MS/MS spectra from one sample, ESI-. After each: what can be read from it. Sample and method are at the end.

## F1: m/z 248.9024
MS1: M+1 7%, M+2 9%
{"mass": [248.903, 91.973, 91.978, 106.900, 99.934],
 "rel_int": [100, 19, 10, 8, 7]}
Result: Reads as inorganic or metal-containing ion. (p = 0.65). It comes off at 0.8 min. Energy setting: 53.

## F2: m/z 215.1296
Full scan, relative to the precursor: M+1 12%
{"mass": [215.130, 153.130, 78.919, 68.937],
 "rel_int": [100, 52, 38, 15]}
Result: Best ion formula, uncertain: C11H19O4-. A better scan would help confirm this. It comes off at 1.3 min. Energy setting: 53.

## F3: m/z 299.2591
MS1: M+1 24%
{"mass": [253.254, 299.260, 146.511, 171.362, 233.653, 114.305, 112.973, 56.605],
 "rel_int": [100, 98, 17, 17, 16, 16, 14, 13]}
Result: The ion is C18H35O3-. A better scan would help confirm this. (p = 0.98). It comes off at 1.4 min. Energy setting: 53.
Annotated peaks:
- 253.254 C17H33O- (CH2O2 lost)
- 299.260 C18H35O3- precursor

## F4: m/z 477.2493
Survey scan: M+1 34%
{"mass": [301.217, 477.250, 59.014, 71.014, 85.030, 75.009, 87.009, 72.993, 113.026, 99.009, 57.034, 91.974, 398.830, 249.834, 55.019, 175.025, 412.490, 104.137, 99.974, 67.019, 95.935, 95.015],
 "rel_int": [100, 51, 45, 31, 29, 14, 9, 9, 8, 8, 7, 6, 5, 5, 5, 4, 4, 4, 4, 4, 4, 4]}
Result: Best ion formula, uncertain: C26H37O8-. (p = 0.74). It comes off at 1.7 min. Energy setting: 53.
Annotated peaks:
- 55.019 C3H3O-
- 57.034 C3H5O-
- 59.014 C2H3O2-
- 71.014 C3H3O2-
- 72.993 C2HO3-
- 75.009 C2H3O3-
- 85.030 C4H5O2-
- 87.009 C3H3O3-
- 99.009 C4H3O3-
- 113.026 C5H5O3-
- 175.025 C6H7O6-
- 301.217 C20H29O2- (C6H8O6 lost)
- 477.250 C26H37O8- precursor

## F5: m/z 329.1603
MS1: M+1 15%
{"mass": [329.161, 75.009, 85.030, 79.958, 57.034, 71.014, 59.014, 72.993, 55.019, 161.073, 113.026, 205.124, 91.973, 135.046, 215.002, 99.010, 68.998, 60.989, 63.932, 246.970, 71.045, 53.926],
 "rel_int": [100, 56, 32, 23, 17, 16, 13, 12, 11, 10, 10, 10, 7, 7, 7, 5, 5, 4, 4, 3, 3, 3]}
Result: Likely formula C16H26O7 ([M-H]-, ion C16H25O7-). (p = 0.85). It comes off at 1.9 min. Energy setting: 53.
Possible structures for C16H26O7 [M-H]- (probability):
- CC1(C)C2CCC1(C)C(OC1OC(C(=O)O)C(O)C(O)C1O)C2 0.29
- none of these 0.71
Annotated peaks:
- 55.019 C3H3O-
- 57.034 C3H5O-
- 59.014 C2H3O2-
- 68.998 C3HO2-
- 71.014 C3H3O2-
- 72.993 C2HO3-
- 75.009 C2H3O3-
- 85.030 C4H5O2-
- 99.010 C4H3O3-
- 135.046 C8H7O2- (C8H18O5 lost)
- 205.124 C13H17O2- (C3H8O5 lost)
- 329.161 C16H25O7- precursor

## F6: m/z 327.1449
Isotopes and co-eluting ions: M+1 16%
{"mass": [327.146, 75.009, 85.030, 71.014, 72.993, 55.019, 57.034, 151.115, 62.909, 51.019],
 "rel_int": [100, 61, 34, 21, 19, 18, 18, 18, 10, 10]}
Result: Likely formula C16H24O7 ([M-H]-, ion C16H23O7-). (p = 0.76). It comes off at 2.1 min. Energy setting: 53.
Annotated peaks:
- 55.019 C3H3O-
- 57.034 C3H5O-
- 71.014 C3H3O2-
- 72.993 C2HO3-
- 75.009 C2H3O3-
- 85.030 C4H5O2-
- 327.146 C16H23O7- precursor

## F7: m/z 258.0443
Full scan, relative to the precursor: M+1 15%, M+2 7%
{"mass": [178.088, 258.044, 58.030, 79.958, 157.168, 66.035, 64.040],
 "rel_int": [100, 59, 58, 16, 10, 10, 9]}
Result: Likely [4-(2-acetamidoethyl)phenyl] hydrogen sulfate, CC(=O)NCCc1ccc(OS(=O)(=O)O)cc1 (C10H13NO5S, [M-H]-). (p = 0.74). It comes off at 2.2 min. Energy setting: 53.
Possible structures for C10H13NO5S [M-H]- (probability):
- [4-(2-acetamidoethyl)phenyl] hydrogen sulfate, CC(=O)NCCc1ccc(OS(=O)(=O)O)cc1 0.74
- none of these 0.26
Annotated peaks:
- 58.030 C2H4NO-
- 64.040 CH6NO2- (C9H6O3S lost)
- 66.035 C4H4N- (C6H8O5S lost)
- 178.088 C10H12NO2- (SO3 lost)
- 258.044 C10H12NO5S- precursor

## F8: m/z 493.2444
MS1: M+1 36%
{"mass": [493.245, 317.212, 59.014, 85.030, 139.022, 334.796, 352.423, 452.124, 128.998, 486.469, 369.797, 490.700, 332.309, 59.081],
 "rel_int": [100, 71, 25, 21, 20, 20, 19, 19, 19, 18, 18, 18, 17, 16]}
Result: No confident formula. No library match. It comes off at 2.3 min. Energy setting: 53.

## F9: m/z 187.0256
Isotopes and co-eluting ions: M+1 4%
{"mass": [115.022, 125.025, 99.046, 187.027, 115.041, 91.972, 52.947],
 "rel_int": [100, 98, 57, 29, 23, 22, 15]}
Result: No confident formula. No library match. It comes off at 3.0 min. Energy setting: 53.

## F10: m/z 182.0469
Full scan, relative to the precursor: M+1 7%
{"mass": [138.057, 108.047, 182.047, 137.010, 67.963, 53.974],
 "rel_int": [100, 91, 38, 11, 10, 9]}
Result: Losses from the precursor: CO2 to 138.057, C2H2O3 to 108.047. No confident formula. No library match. It comes off at 3.6 min. Energy setting: 53.

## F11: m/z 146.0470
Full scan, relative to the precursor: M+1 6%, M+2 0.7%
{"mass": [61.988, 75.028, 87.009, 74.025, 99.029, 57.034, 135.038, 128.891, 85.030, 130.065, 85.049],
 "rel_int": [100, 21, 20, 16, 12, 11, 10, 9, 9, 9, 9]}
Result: Best ion formula, uncertain: C5H8NO4-. (p = 0.82). It comes off at 3.8 min. Energy setting: 53.
Annotated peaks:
- 57.034 C3H5O- (C2H3NO3 lost)
- 74.025 C2H4NO2- (C3H4O2 lost)
- 85.030 C4H5O2- (CH3NO2 lost)
- 87.009 C3H3O3- (C2H5NO lost)

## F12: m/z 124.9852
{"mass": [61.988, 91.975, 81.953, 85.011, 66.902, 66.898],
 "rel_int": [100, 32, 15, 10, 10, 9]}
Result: Reads as inorganic or metal-containing ion. (p = 0.65). It comes off at 4.0 min. Energy setting: 53.

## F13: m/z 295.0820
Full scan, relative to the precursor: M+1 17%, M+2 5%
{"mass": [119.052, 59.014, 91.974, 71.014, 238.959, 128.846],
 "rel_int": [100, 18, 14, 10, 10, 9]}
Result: Likely formula C14H16O7 ([M-H]-, ion C14H15O7-). (p = 0.77). It comes off at 4.0 min. Energy setting: 53.
Possible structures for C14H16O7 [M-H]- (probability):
- dehypoxanthine futalosine, O=C(O)c1cccc(C(=O)CCC2OC(O)C(O)C2O)c1 0.26
- none of these 0.74
Annotated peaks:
- 59.014 C2H3O2-
- 71.014 C3H3O2-
- 119.052 C8H7O- (C6H8O6 lost)

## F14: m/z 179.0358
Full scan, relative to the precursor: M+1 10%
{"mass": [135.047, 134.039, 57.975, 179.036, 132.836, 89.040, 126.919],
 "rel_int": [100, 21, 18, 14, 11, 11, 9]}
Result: Losses from the precursor: CO2 to 135.047. No confident formula. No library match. It comes off at 4.1 min. Energy setting: 53.

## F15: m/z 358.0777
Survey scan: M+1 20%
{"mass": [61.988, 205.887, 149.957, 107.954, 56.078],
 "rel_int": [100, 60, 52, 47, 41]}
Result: Reads as inorganic or metal-containing ion. (p = 0.65). It comes off at 4.1 min. Energy setting: 53.

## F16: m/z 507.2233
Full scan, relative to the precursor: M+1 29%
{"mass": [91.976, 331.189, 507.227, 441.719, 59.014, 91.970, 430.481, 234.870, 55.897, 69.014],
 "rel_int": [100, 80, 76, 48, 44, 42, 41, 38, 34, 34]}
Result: Best ion formula, uncertain: C26H35O10-. It comes off at 4.4 min. Energy setting: 53.

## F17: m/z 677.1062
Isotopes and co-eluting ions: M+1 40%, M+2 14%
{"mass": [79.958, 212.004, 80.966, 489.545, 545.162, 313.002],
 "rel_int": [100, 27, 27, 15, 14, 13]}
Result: Reads as inorganic or metal-containing ion. (p = 0.65). It comes off at 4.5 min. Energy setting: 53.

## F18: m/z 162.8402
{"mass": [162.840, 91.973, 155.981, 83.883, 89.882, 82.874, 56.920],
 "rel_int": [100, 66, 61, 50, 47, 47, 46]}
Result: Reads as inorganic or metal-containing ion. (p = 0.65). It comes off at 4.7 min. Energy setting: 53.

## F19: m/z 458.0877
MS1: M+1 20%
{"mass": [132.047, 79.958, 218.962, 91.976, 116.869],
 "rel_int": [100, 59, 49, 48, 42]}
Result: Reads as inorganic or metal-containing ion. (p = 0.65). It comes off at 5.2 min. Energy setting: 53.

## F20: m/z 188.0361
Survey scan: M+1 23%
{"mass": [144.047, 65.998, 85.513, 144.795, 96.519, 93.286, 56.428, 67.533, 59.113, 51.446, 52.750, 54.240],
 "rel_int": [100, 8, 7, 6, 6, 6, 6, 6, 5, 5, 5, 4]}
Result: Likely formula C10H7NO3 ([M-H]-, ion C10H6NO3-). (p = 0.99). It comes off at 6.0 min. Energy setting: 53.
Possible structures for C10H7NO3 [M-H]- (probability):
- Kynurenic acid, O=C(O)c1cc(=O)c2ccccc2[nH]1 0.32
- 5-phenyl-1,2-oxazole-4-carboxylic acid, O=C(O)c1cnoc1-c1ccccc1 0.14
- 5-phenyl-1,2-oxazole-3-carboxylic acid, O=C(O)c1cc(-c2ccccc2)on1 0.05
- none of these 0.49
Annotated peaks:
- 65.998 C3NO- (C7H6O2 lost)
- 144.047 C9H6NO- (CO2 lost)

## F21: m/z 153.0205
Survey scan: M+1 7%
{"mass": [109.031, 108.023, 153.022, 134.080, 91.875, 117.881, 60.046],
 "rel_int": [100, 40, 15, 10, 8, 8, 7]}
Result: Losses from the precursor: CO2 to 109.031. No confident formula. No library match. It comes off at 6.3 min. Energy setting: 53.

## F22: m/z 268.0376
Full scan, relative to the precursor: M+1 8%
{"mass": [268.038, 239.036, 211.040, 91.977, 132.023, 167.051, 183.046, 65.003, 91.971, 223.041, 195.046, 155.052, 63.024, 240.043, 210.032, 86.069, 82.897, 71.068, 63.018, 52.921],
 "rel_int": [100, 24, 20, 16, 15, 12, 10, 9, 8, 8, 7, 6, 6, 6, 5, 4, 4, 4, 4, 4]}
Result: Losses from the precursor: CO to 240.043. No confident formula. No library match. It comes off at 7.0 min. Energy setting: 53.

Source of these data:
Sample origin: Rattus norvegicus
Acquired on: Thermo Q Exactive Orbitrap
Study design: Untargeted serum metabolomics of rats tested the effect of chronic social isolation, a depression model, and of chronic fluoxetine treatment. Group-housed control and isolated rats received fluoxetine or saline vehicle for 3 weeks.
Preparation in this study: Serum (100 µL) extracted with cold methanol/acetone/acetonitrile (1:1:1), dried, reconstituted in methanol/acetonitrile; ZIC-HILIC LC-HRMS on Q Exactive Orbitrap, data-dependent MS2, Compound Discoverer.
Material: serum
Treatment: vehicle (saline)
Health: control (group housed)
Time: 3 weeks treatment
Dataset: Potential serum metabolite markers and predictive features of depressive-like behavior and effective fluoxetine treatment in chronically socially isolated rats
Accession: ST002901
